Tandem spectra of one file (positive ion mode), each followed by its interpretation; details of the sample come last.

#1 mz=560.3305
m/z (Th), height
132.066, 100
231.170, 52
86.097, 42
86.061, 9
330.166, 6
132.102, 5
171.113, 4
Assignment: Low-mass fragments fit 132.066 C5H10NO3+, 86.097 C5H12N+, 86.061 C4H8NO+. Formula: undetermined. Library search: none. Elutes at 2.7 min.

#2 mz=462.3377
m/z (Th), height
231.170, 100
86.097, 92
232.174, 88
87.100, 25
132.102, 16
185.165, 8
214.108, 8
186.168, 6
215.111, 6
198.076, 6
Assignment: Ion formula probably C22H45N4O6+. What was isolated is the M+1 isotope of that ion. Estimated probability 0.90. Elutes at 2.7 min.

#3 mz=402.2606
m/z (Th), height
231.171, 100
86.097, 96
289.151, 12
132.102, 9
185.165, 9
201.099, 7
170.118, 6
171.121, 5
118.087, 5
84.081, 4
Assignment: Low-mass fragments fit 132.102 C6H14NO2+, 86.097 C5H12N+. Tentative formulas, best first: C19H36N3O6+ (score 0.27, explains 72%). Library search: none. Elutes at 2.8 min.

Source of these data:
Organism or sample type: Alteromonas
Acquired on: Q Exactive
Preparation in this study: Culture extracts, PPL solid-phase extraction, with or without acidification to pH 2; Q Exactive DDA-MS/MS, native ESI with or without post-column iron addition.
Sample metadata: genotype: wild type; medium: iron-supplemented medium; extract: PPL SPE, acidified to pH 2
Data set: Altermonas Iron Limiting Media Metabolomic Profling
